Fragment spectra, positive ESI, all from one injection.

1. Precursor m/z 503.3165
small (up to 20%): [468.2791 [C21H42NO10+ loss of H2O + NH3], 406.2745, 405.2356, 327.9572, 303.2913, 292.1748, 274.2253, 220.1538 [C10H22NO4+], 210.8663, 176.1279 [C8H18NO3+], 174.8606, 133.0860 [C6H13O3+], 132.1017 [C6H14NO2+], 116.0705 [C5H10NO2+], 115.0660, 114.0912 [C6H12NO+], 89.0595 [C4H9O2+], 88.0277, 86.8844, 72.0443 [C3H6NO+], 70.0650 [C4H8N+]]
large (over 20%): [486.2907 [C21H44NO11+ loss of NH3], 458.2953 [C20H44NO10+ loss of CH3NO], 424.2528 [C19H38NO9+ loss of C2H9NO2], 380.2279, 336.2012, 248.1489 [C11H22NO5+], 204.1230 [C9H18NO4+], 160.0968 [C7H14NO3+]]
Which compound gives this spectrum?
Likely formula C21H43NO11 ([M+NH4]+, ion C21H47N2O11+). Estimated probability 0.77. RT = 7.2 min

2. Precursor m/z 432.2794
small (up to 20%): [372.2303, 178.1153, 177.1119 [C8H17O4+ from *CCOCCOCCOCCO], 107.0701, 87.0440 [C4H7O2+]]
large (over 20%): [416.2566, 134.0891, 133.0858 [C6H13O3+ from *CCOCCOCCO], 90.0630, 89.0596 [C4H9O2+ from *CCOCCO]]
What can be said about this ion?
[M+NH4]+ of C18H38O10, probably Nonaethylene glycol, OCCOCCOCCOCCOCCOCCOCCOCCOCCO. Estimated probability 0.87. RT = 7.2 min.
Possible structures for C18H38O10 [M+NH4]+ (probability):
Nonaethylene glycol, OCCOCCOCCOCCOCCOCCOCCOCCOCCO, p=87%
something else, p=13%

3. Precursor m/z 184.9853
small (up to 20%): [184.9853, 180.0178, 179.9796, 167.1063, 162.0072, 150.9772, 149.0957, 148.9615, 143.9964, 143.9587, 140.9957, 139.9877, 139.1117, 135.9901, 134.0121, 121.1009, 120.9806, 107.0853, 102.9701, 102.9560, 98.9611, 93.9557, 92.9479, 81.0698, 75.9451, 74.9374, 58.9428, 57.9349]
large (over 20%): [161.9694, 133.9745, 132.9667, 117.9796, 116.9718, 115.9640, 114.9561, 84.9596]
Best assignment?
Likely inorganic or metal-containing ion. Estimated probability 0.80. RT = 7.0 min

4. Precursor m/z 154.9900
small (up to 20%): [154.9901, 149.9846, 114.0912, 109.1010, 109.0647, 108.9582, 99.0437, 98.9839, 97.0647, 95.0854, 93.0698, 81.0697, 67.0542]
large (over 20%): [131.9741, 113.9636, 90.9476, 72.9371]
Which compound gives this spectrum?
Likely inorganic or metal-containing ion. Estimated probability 0.80. RT = 7.0 min

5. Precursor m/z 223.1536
small (up to 20%): [223.1535 [precursor], 149.0235, 147.1015 [C7H15O3+ loss of C3H8O2], 107.0702 [C4H11O3+], 61.0287]
large (over 20%): [103.0752 [C5H11O2+], 89.0596 [C4H9O2+], 59.0493 [C3H7O+]]
Which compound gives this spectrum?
Likely Tetraglyme, COCCOCCOCCOCCOC or a close isomer (C10H22O5, [M+H]+). Estimated probability 0.72. RT = 7.0 min.
Possible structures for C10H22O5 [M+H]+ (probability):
Tetraglyme, COCCOCCOCCOCCOC, p=39%
CC(O)COC(C)COCCOCCO (in silico), p=4%
something else, p=57%

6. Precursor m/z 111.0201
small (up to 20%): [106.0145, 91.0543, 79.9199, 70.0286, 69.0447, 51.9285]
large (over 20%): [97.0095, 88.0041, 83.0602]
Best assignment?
Ion formula probably C4H8KO+. Another ion of the same compound would help confirm this. Some main peaks are unassigned, so the spectrum may be mixed. RT = 7.2 min

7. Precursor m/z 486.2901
small (up to 20%): [486.2911 [precursor], 468.2802 [C21H42NO10+ loss of H2O], 458.2960 [C20H44NO10+ loss of CO], 424.2530 [C19H38NO9+ loss of C2H6O2], 380.2271 [C17H34NO8+], 308.2061 [C14H30NO6+], 264.1806 [C12H26NO5+], 220.1539 [C10H22NO4+], 176.1279 [C8H18NO3+], 133.0856, 116.0704 [C5H10NO2+], 114.0913 [C6H12NO+], 89.0596 [C4H9O2+], 72.0807, 72.0442 [C3H6NO+], 70.0651 [C4H8N+]]
large (over 20%): [336.2012 [C15H30NO7+], 292.1750 [C13H26NO6+], 248.1489 [C11H22NO5+], 204.1229 [C9H18NO4+], 160.0967 [C7H14NO3+]]
What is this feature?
Ion formula probably C21H44NO11+. Estimated probability 0.68. RT = 7.2 min.
Possible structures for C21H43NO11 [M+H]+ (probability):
O=CN(CCOCCOCCOCCOCCO)CCOCCOCCOCCOCCO (in silico), p=10%
O=CN(CCOCCOCCOCCO)CCOCCOCCOCCOCCOCCO (in silico), p=3%
something else, p=87%

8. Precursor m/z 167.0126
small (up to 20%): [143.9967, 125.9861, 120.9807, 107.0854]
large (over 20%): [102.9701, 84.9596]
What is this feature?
Likely inorganic or metal-containing ion. Estimated probability 0.80. RT = 7.0 min

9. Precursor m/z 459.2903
small (up to 20%): [414.2695 [C18H40NO9+ loss of CH3NO], 393.7908, 292.1744, 248.1488 [C11H22NO5+], 244.7611, 117.8556, 114.9051, 114.0913 [C6H12NO+], 101.0190, 95.1196, 89.0595 [C4H9O2+], 86.9361, 70.0651 [C4H8N+]]
large (over 20%): [442.2642 [C19H40NO10+ loss of NH3], 424.2529 [C19H38NO9+ loss of H2O + NH3], 380.2269 [C17H34NO8+ loss of C2H9NO2], 336.2013, 204.1229 [C9H18NO4+], 160.0967 [C7H14NO3+], 116.0705 [C5H10NO2+]]
What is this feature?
Ion formula probably C19H43N2O10+. Another ion of the same compound would help confirm this. Estimated probability 0.79. RT = 7.0 min

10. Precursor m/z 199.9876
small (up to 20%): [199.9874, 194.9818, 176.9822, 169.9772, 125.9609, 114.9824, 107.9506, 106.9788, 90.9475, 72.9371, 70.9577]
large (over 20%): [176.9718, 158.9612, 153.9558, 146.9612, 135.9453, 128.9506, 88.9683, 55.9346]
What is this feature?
Likely inorganic or metal-containing ion. Estimated probability 0.80. RT = 7.3 min

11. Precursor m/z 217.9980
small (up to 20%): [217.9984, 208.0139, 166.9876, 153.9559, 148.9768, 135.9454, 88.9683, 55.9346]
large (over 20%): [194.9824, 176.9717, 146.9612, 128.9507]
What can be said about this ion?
Likely inorganic or metal-containing ion. Estimated probability 0.80. RT = 7.0 min

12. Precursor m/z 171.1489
small (up to 20%): [153.0908, 148.0184, 146.9608, 135.0800, 130.0078, 128.9503, 125.0960 [C8H13O+ loss of CH6N2], 120.0236, 111.0804 [C7H11O+ loss of C2H8N2], 109.1010 [C8H13+ loss of CH6N2O], 107.0854 [C8H11+ loss of CH8N2O], 106.9631, 97.0075, 95.0490, 93.0697 [C7H9+ loss of C2H10N2O], 90.9477, 88.9683, 88.9525, 83.0854 [C6H11+ loss of C3H8N2O], 79.0542 [C6H7+ loss of C3H12N2O], 73.0284, 69.0700, 57.0701 [C4H9+], 57.0336 [C3H5O+], 55.0544 [C4H7+]]
large (over 20%): [171.1488 [precursor], 89.0709 [C3H9N2O+ loss of C6H10], 72.0444 [C3H6NO+ loss of C6H13N]]
What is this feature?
Likely formula C9H18N2O ([M+H]+, ion C9H19N2O+). Estimated probability 0.90. RT = 7.2 min.
Possible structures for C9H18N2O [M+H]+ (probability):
3-Cyclohexyl-1,1-dimethylurea, CN(C)C(=O)NC1CCCCC1, p=32%
something else, p=68%

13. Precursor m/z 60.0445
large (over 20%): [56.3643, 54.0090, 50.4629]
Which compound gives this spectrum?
Ion formula C2H6NO+; adduct and structure open. May be an in-source fragment. Some main peaks are unassigned, so the spectrum may be mixed. RT = 6.9 min

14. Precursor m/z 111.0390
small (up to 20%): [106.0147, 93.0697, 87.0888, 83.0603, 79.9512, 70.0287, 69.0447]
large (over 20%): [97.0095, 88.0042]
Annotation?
Formula: undetermined. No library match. RT = 7.3 min

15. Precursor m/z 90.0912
small (up to 20%): [72.0444, 70.0651]
large (over 20%): [90.0913 [precursor], 72.0807 [C4H10N+ loss of H2O]]
Which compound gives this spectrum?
Tentatively Dimethylethanolamine, CN(C)CCO or a related isomer (C4H11NO, [M+H]+). Estimated probability 0.50. RT = 7.1 min.
Possible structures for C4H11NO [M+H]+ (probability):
Dimethylethanolamine, CN(C)CCO, p=47%
something else, p=53%

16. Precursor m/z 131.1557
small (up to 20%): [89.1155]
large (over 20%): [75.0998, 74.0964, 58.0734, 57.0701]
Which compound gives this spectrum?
Fragments with one fitting formula: 74.0964 C4H12N+, 57.0701 C4H9+. Formula: undetermined. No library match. RT = 7.2 min

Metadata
Species: Komagataella phaffii
Instrument: Q Exactive HF
Run details: method: reverse phase, positive mode, DDA, Q Exactive HF
Title: Komagataella phaffii metabolites RP ACN
